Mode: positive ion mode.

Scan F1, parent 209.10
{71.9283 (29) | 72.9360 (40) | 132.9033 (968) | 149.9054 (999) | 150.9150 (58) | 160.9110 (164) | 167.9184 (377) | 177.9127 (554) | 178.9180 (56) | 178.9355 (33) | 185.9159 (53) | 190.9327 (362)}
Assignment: Likely inorganic or metal-containing ion. Retention time: 7.4 min.

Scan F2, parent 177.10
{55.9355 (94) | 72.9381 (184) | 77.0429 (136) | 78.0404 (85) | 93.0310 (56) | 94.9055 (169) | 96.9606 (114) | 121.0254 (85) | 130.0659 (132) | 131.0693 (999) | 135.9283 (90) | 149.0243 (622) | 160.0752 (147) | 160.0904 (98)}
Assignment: Formula: undetermined. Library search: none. Retention time: 7.4 min.

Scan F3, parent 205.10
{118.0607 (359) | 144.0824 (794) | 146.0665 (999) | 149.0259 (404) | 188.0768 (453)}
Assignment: Likely inorganic or metal-containing ion. A better scan would help confirm this. Retention time: 7.4 min.

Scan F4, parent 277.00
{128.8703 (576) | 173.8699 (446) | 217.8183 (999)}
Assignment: Likely inorganic or metal-containing ion. A better scan would help confirm this. Retention time: 7.4 min.

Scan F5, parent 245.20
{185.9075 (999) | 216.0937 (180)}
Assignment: Likely inorganic or metal-containing ion. A better scan would help confirm this. Retention time: 7.4 min.

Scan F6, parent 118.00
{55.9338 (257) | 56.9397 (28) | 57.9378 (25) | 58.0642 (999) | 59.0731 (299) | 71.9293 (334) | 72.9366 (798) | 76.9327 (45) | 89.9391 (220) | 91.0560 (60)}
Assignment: Likely inorganic or metal-containing ion. Retention time: 7.4 min.

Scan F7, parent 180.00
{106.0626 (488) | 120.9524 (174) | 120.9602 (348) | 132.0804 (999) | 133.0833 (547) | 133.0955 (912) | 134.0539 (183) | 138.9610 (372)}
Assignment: Likely inorganic or metal-containing ion. A better scan would help confirm this. Retention time: 7.4 min.

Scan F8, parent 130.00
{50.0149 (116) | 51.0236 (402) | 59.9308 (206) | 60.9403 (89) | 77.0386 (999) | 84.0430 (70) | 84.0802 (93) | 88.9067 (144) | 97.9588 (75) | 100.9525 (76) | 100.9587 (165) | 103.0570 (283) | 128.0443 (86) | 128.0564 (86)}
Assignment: Likely inorganic or metal-containing ion. A better scan would help confirm this. Retention time: 7.4 min.

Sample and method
Mass spectrometer: ABI Sciex 5600 TripleTOF
Preparation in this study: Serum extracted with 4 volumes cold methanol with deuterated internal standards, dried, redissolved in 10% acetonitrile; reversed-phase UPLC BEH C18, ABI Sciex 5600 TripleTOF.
Run type: standard
This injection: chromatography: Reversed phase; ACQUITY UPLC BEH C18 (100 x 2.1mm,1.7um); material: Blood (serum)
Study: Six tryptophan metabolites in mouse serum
